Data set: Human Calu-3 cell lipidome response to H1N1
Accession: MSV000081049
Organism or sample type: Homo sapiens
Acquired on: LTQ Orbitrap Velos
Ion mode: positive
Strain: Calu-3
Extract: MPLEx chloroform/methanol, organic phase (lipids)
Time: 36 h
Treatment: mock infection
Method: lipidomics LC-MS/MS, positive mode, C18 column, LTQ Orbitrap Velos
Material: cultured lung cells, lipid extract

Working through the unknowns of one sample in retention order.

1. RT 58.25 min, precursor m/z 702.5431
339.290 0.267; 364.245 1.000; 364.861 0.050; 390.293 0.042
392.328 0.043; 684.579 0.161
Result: Best ion formula, uncertain: C39H77NO7P+. A better scan would help confirm this.

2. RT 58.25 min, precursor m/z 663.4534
439.203 0.152 C26H32O4P+; 495.266 1.000 C30H40O4P+; 551.328 0.721 C34H48O4P+; 607.390 0.175 C38H56O4P+
Result: [M+H]+ of C42H63O4P, probably Tris(2,4-di-tert-butylphenyl)phosphate, CC(C)(C)c1ccc(OP(=O)(Oc2ccc(C(C)(C)C)cc2C(C)(C)C)Oc2ccc(C(C)(C)C)cc2C(C)(C)C)c(C(C)(C)C)c1. Class: Organic phosphoric acids and derivatives.
Chance of each structure for C42H63O4P [M+H]+: Tris(2,4-di-tert-butylphenyl)phosphate, CC(C)(C)c1ccc(OP(=O)(Oc2ccc(C(C)(C)C)cc2C(C)(C)C)Oc2ccc(C(C)(C)C)cc2C(C)(C)C)c(C(C)(C)C)c1 (0.80); tris(3,5-ditert-butylphenyl) phosphate, CC(C)(C)c1cc(OP(=O)(Oc2cc(C(C)(C)C)cc(C(C)(C)C)c2)Oc2cc(C(C)(C)C)cc(C(C)(C)C)c2)cc(C(C)(C)C)c1 (0.04); other (0.16)

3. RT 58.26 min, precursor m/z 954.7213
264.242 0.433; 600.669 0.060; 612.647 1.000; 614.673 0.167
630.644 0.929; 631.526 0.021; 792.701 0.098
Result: Ion formula C54H100NO12+; adduct and structure open. A better scan would help confirm this.

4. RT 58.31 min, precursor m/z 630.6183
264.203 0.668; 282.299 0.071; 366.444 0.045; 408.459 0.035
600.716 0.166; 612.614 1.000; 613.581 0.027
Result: Ion formula C42H80NO2+; adduct and structure open. A better scan would help confirm this.

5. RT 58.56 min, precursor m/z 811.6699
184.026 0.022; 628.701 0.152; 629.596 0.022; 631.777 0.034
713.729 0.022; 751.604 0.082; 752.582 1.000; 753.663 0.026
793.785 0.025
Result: Ion formula C47H92N2O6P+; adduct and structure open. A better scan would help confirm this.

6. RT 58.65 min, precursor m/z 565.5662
281.295 0.239 C18H37N2+; 282.279 0.956 C18H36NO+; 299.306 0.352 C18H39N2O+; 309.326 0.243 C20H41N2+
310.310 1.000 C20H40NO+; 327.337 0.338 C20H43N2O+
Result: [M+H]+ of C36H72N2O2; a weak lead is N-[2-(hexadecanoylamino)ethyl]octadecanamide, CCCCCCCCCCCCCCCCCC(=O)NCCNC(=O)CCCCCCCCCCCCCCC or something close to it. Class: Fatty Acyls.
Chance of each structure for C36H72N2O2 [M+H]+: N-[2-(hexadecanoylamino)ethyl]octadecanamide, CCCCCCCCCCCCCCCCCC(=O)NCCNC(=O)CCCCCCCCCCCCCCC (0.44); other (0.56)

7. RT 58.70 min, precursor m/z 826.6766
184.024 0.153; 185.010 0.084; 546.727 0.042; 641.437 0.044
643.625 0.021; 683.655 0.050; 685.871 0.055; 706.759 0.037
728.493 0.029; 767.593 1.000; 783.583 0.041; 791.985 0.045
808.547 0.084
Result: Best ion formula, uncertain: C48H92NO9+. Another ion of the same compound would help confirm this.

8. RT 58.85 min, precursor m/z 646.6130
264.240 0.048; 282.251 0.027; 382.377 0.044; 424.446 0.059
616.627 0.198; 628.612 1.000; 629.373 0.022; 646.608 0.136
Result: Ion formula C42H80NO3+; adduct and structure open. A better scan would help confirm this.

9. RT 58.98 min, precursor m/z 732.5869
184.060 1.000 C8H10NO4+; 392.390 0.183 C26H50NO+; 465.269 0.065; 482.591 0.037
550.183 0.039; 578.518 0.059; 659.893 0.087; 713.651 0.193
Result: Tentatively the lipid PC O-33:1 (C41H82NO7P, [M+H]+). A better scan would help confirm this.

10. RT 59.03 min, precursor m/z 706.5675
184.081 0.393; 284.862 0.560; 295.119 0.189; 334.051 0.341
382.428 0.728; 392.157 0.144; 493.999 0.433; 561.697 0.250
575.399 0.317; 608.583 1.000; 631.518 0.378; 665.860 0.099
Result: Best ion formula, uncertain: C39H79NO7P+. The selected precursor is its M+2 isotope peak.

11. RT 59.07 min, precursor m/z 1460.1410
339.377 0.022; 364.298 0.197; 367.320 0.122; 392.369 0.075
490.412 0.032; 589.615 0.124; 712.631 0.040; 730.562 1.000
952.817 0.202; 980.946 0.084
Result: Best ion formula, uncertain: C82H161N2O14P2+. Another ion of the same compound would help confirm this. Some main peaks are unassigned, so the spectrum may be mixed.

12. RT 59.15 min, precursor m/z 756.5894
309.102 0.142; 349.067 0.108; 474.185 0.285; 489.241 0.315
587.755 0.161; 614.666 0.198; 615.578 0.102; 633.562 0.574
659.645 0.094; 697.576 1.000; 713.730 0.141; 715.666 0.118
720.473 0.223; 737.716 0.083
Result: Likely the lipid PE O-38:3 (C43H82NO7P, [M+H]+).

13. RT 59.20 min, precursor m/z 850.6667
184.088 1.000; 510.420 0.027; 635.658 0.024; 667.638 0.108 C46H83O2+
752.633 0.075 C45H87NO5P+; 791.626 0.365; 792.784 0.038
Result: Tentatively the lipid PC O-42:5 (C50H92NO7P, [M+H]+). A better scan would help confirm this.

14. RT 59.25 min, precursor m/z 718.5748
184.000 1.000 C3H7NO6P+; 184.879 0.104; 267.309 0.051; 307.187 0.049
378.446 0.078; 379.180 0.123; 501.241 0.092; 504.599 0.032
557.545 0.033; 620.639 0.176; 673.029 0.061; 700.515 0.385
718.583 0.400
Result: Best ion formula, uncertain: C40H81NO7P+.

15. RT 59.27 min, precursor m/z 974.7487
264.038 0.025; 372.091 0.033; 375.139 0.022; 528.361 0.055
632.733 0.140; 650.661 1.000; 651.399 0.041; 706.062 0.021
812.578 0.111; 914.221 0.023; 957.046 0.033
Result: Ion formula C54H104NO13+; adduct and structure open. A better scan would help confirm this.

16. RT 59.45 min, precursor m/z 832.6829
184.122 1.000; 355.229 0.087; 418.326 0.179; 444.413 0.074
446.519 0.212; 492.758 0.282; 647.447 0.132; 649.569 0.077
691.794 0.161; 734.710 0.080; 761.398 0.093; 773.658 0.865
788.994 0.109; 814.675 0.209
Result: Best ion formula, uncertain: C47H95NO8P+. A better scan would help confirm this. Some main peaks are unassigned, so the spectrum may be mixed.

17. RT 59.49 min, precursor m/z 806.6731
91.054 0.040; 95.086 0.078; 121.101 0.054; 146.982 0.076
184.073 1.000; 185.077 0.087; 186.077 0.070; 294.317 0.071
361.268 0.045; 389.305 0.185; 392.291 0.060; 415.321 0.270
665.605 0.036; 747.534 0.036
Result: Low-mass fragments fit 121.101 C9H13+, 95.086 C7H11+. No confident formula. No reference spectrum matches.

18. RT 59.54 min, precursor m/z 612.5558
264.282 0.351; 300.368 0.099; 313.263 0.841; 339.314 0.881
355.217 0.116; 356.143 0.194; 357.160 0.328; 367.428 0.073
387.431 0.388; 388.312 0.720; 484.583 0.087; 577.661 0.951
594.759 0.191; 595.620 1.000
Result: Best ion formula, uncertain: C37H74NO5+. Some main peaks are unassigned, so the spectrum may be mixed.

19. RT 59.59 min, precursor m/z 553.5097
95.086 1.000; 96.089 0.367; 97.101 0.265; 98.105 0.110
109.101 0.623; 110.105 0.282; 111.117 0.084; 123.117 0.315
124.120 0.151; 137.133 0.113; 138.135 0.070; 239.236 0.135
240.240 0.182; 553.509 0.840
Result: Low-mass fragments fit 137.133 C10H17+, 123.117 C9H15+, 111.117 C8H15+, 109.101 C8H13+, 97.101 C7H13+, 95.086 C7H11+. No confident formula. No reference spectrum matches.

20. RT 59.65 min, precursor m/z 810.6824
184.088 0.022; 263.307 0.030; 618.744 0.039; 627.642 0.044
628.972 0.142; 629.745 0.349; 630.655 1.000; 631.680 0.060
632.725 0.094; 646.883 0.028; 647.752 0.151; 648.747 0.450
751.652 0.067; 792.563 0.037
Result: Best ion formula, uncertain: C48H92NO8+. Some main peaks are unassigned, so the spectrum may be mixed.

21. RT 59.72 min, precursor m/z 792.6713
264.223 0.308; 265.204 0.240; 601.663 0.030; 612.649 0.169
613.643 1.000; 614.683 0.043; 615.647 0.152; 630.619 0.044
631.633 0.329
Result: Ion formula C48H90NO7+; adduct and structure open. A better scan would help confirm this.

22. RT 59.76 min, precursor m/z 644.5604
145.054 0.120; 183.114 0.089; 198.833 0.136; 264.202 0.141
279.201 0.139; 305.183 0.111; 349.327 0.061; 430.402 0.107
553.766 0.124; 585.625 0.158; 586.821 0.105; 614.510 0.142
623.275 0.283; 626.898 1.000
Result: Best ion formula, uncertain: C41H74NO4+. Another ion of the same compound would help confirm this. Some main peaks are unassigned, so the spectrum may be mixed.

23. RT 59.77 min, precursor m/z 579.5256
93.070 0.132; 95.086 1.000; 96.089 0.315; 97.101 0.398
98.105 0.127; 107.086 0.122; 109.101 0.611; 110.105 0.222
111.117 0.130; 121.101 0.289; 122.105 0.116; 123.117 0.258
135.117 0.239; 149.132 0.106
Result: Low-mass fragments fit 149.132 C11H17+, 135.117 C10H15+, 123.117 C9H15+, 121.101 C9H13+, 111.117 C8H15+, 109.101 C8H13+, 107.086 C8H11+, 97.101 C7H13+, 95.086 C7H11+, 93.070 C7H9+. Candidate ion formulas, none certain: C39H67N2O+ (score 0.12, explains 65%). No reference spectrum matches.

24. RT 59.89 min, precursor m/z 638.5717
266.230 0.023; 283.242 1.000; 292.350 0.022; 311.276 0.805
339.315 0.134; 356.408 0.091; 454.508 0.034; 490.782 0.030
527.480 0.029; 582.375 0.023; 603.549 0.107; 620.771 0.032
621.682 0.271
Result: Best ion formula, uncertain: C39H76NO5+. A better scan would help confirm this.

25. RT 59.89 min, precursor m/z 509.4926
95.086 0.389 C7H11+; 97.101 0.203 C7H13+; 99.117 0.102 C7H15+; 104.107 0.044
109.101 0.250 C8H13+; 111.117 0.200 C8H15+; 113.133 0.060 C8H17+; 123.117 0.190 C9H15+
137.133 0.100 C10H17+; 193.195 0.067 C14H25+; 211.205 0.356 C14H27O+; 229.216 0.090 C14H29O2+
269.246 0.243 C17H33O2+; 509.493 1.000 precursor
Result: Best ion formula, uncertain: C33H65O3+.

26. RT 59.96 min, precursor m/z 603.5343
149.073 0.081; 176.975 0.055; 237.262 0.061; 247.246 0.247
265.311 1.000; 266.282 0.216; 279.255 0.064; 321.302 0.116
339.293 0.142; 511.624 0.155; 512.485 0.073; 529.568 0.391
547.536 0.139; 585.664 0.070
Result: Best ion formula, uncertain: C39H71O4+.

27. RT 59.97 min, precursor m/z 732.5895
95.086 0.026; 97.101 0.033; 184.073 1.000 C5H15NO4P+; 308.295 0.035
339.289 0.189 C21H39O3+; 340.292 0.305; 341.295 0.165; 367.320 0.035
368.324 0.074; 369.327 0.047; 392.293 0.031; 393.295 0.049
394.298 0.027; 591.571 0.282 C39H75O3+
Result: Best ion formula, uncertain: C41H83NO7P+. Class: Glycerophospholipids.

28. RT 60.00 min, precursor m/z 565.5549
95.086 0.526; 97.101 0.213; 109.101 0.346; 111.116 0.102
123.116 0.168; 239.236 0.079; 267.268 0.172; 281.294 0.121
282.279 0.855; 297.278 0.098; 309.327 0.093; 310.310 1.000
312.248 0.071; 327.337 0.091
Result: Low-mass fragments fit 123.116 C9H15+, 111.116 C8H15+, 109.101 C8H13+, 97.101 C7H13+, 95.086 C7H11+. No confident formula. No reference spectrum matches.

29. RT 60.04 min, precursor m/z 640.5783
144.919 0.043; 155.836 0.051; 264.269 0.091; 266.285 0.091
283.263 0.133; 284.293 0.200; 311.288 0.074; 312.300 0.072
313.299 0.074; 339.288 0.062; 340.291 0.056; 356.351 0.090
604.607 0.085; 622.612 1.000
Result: Best ion formula, uncertain: C39H76NO5+. The selected precursor is its M+2 isotope peak.
